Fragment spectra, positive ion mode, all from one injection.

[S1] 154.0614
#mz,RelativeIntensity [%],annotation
83.062,5,C4H7N2+ loss of C2HNO2
85.081,7,
110.040,7,
110.074,14,
120.036,7,
125.012,14,
128.050,9,
136.049,100,C6H6N3O+ loss of H2O
136.930,4,
137.048,10,
154.060,6,C6H8N3O2+ precursor
-> C6H8N3O2+; most likely C6H7N3O2 as [M+H]+. No structure assigned. This scan alone may not settle the call. Estimated probability 0.84. Retention time: 0.3 min.

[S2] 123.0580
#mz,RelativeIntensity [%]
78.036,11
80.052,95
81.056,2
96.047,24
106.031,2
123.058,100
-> Precursor loses HCN to 96.047, HNCO to 80.052, CH3NO to 78.036. No confident formula. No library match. Retention time: 0.4 min.

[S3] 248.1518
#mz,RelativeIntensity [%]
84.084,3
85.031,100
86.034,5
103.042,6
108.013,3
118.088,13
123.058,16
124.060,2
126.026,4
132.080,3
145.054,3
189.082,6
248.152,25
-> Best ion formula, uncertain: C11H22NO5+. This scan alone may not settle the call. Much of the strong signal is not assigned to this ion. Retention time: 0.4 min.

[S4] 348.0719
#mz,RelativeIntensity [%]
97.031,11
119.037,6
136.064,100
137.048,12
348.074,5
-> Likely adenosine 5'-monophosphate, Nc1ncnc2c1ncn2C1OC(COP(=O)(O)O)C(O)C1O (C10H14N5O7P, [M+H]+). Likely class: Purine nucleotides. Estimated probability 0.81. Retention time: 0.5 min.
Ranked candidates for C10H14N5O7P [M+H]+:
adenosine 5'-monophosphate, Nc1ncnc2c1ncn2C1OC(COP(=O)(O)O)C(O)C1O 0.81
3'-AMP, Nc1ncnc2c1ncn2C1OC(CO)C(OP(=O)(O)O)C1O 0.03
none of these 0.16

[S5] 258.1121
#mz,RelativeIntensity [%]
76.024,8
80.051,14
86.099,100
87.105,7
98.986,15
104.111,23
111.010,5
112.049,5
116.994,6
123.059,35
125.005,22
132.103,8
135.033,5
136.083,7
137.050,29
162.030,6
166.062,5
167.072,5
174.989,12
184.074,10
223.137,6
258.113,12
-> The ion is C8H21NO6P+. This scan alone may not settle the call. Much of the strong signal is not assigned to this ion. Retention time: 0.5 min.

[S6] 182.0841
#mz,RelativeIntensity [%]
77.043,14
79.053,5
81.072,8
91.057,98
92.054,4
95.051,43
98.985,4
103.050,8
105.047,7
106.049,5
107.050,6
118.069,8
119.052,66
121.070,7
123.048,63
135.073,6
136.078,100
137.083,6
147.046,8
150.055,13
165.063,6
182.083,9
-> Precursor loses CH2O2 to 136.078. Candidate ion formulas, none certain: C6H16NO3S+, score 0.78. Top candidate: [M+H]+ of C6H15NO3S. Under C6H16NO3S+: peaks explained: 147.046 C6H11O2S+, 136.078 C5H14NOS+, 123.048 C4H11O2S+, 119.052 C5H11OS+, 118.069 C5H12NS+, 106.049 C3H8NO3+, 92.054 C3H10NS+, 91.057 C4H11S+, 79.053 C6H7+, 77.043 C3H9S+. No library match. Retention time: 0.5 min.

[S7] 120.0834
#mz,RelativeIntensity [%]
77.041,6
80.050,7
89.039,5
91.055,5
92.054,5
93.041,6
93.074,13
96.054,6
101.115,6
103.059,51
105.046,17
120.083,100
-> Best ion formula, uncertain: C5H14NS+. This spectrum alone may not be enough to confirm it. Retention time: 0.5 min.

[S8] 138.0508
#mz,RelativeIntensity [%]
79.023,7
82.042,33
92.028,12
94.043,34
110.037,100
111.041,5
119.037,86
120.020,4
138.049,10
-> Best ion formula, uncertain: C2H8N3O4+. May be an in-source fragment. Much of the strong signal is not assigned to this ion. Retention time: 0.6 min.

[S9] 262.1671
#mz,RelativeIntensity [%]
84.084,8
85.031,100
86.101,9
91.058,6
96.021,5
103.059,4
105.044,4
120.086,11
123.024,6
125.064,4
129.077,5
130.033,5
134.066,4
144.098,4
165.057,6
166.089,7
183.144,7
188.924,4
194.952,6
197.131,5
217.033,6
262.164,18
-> The ion is C12H24NO5+. This scan alone may not settle the call. Much of the strong signal is not assigned to this ion. Retention time: 0.7 min.

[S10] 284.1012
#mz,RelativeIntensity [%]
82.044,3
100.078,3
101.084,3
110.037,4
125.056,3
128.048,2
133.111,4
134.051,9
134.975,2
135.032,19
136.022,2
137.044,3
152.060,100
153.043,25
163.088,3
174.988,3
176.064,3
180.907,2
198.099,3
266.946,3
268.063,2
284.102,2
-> The ion is C10H14N5O5+. This scan alone may not settle the call. Much of the strong signal is not assigned to this ion. Retention time: 0.7 min.

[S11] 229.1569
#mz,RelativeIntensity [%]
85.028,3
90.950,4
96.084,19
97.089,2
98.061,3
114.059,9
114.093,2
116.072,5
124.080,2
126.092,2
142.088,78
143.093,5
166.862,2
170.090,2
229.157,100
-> Best ion formula, uncertain: C11H21N2O3+. This scan alone may not settle the call. Retention time: 0.8 min.

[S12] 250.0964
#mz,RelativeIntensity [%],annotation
80.054,7,
84.047,12,
84.087,12,
85.029,12,C4H5O2+
89.064,13,
95.063,8,
107.941,9,
110.073,7,
114.070,7,
114.999,12,
119.035,12,C5H3N4+
120.083,7,
121.041,8,C6H5N2O+
136.064,100,
137.068,18,
150.969,7,
158.980,9,
174.997,7,
178.091,9,
211.005,13,
212.958,8,
240.044,11,
-> C10H12N5O3+; most likely C10H11N5O3 as [M+H]+. No structure assigned. This scan alone may not settle the call. Estimated probability 0.82. Retention time: 0.9 min.

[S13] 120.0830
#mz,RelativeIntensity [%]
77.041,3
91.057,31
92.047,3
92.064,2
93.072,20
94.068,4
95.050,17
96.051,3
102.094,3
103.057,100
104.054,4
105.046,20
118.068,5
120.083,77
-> Precursor loses NH3 to 103.057, HCN to 93.072. No confident formula. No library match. Retention time: 0.9 min.

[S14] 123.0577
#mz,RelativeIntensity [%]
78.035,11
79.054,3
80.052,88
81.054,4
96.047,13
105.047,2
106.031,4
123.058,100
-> Precursor loses HCN to 96.047, HNCO to 80.052. Small ions: 78.035 C5H4N+. No confident formula. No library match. Retention time: 1.1 min.

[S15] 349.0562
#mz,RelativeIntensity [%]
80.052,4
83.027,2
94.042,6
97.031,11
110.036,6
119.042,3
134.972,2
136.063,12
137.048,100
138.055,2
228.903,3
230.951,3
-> Likely Inosine-5'-monophosphate, O=c1nc[nH]c2c1ncn2C1OC(COP(=O)(O)O)C(O)C1O (C10H13N4O8P, [M+H]+). Likely class: Purine nucleotides. Estimated probability 0.84. Retention time: 1.3 min.
Ranked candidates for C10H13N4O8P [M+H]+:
Inosine-5'-monophosphate, O=c1nc[nH]c2c1ncn2C1OC(COP(=O)(O)O)C(O)C1O 0.84
none of these 0.16

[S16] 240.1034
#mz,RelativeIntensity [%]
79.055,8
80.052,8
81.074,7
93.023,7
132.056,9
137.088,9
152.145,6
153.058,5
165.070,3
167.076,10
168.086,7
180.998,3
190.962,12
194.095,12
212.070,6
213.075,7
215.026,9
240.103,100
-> Best ion formula, uncertain: C15H14NO2+. This scan alone may not settle the call. Retention time: 1.3 min.

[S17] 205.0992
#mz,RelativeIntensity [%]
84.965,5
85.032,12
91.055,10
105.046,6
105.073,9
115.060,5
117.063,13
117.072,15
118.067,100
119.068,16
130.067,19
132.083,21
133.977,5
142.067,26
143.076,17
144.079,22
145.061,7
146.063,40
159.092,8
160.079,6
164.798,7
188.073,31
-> The ion is C11H13N2O2+. This scan alone may not settle the call. Much of the strong signal is not assigned to this ion. Retention time: 1.3 min.

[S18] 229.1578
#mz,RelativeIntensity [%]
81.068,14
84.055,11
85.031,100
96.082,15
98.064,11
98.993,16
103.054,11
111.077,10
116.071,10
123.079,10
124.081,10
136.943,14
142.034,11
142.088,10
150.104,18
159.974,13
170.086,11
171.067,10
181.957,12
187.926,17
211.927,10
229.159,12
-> Small ions: 142.088 C7H12NO2+, 96.082 C6H10N+. No confident formula. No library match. Retention time: 1.4 min.

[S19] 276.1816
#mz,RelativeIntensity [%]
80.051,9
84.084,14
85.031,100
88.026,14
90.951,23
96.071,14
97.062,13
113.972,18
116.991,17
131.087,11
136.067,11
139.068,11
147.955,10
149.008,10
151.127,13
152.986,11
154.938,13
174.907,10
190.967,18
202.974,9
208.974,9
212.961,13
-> Best ion formula, uncertain: C13H26NO5+. This scan alone may not settle the call. Much of the strong signal is not assigned to this ion. Retention time: 1.5 min.

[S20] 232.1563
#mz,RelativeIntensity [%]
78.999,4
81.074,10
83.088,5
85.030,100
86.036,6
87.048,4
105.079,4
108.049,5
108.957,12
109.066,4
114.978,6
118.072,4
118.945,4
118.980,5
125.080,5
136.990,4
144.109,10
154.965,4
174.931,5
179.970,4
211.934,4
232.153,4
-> The ion is C11H22NO4+. This scan alone may not settle the call. Much of the strong signal is not assigned to this ion. Retention time: 1.5 min.

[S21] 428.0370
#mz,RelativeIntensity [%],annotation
82.066,10,C5H8N+
86.063,5,
86.093,6,
87.028,4,
114.067,4,
119.037,11,
136.064,100,
136.087,4,
137.049,19,
143.081,4,
148.066,6,
190.964,4,
196.932,4,
217.069,4,
230.078,4,
261.050,5,
292.968,5,
312.993,8,
316.903,4,
348.065,4,
377.652,5,
428.042,4,
-> [M+H]+ of C10H15N5O10P2; probably Adenosine 5'-diphosphate, Nc1ncnc2c1ncn2C1OC(COP(=O)(O)OP(=O)(O)O)C(O)C1O or a near isomer. Estimated probability 0.83. Retention time: 1.8 min.
Ranked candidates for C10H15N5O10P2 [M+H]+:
Adenosine 5'-diphosphate, Nc1ncnc2c1ncn2C1OC(COP(=O)(O)OP(=O)(O)O)C(O)C1O 0.22
Adenosine 3',5'-diphosphate, Nc1ncnc2c1ncn2C1OC(COP(=O)(O)O)C(OP(=O)(O)O)C1O 0.05
Nc1ncnc2c1ncn2C1OC(COP(=O)(O)O)C(O)(P(=O)(O)O)C1O 0.04
Nc1ncnc2c1ncn2C1(P(=O)(O)OP(=O)(O)O)OC(CO)C(O)C1O 0.03
none of these 0.66

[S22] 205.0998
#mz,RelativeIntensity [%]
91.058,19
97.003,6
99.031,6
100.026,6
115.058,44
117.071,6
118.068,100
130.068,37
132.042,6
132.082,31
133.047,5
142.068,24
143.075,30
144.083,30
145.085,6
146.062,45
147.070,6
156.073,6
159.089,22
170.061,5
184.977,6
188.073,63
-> Precursor loses NH3 to 188.073, C2H5NO2 to 130.068. Small ions: 132.082 C9H10N+. Candidate ion formulas, none certain: C8H17N2O2S+, score 0.20. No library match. Retention time: 1.9 min.

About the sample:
Species: Mus musculus
Mass spectrometer: maXis
Sample metadata: material: heart tissue; health: acute Trypanosoma cruzi infection (Chagas disease)
Project: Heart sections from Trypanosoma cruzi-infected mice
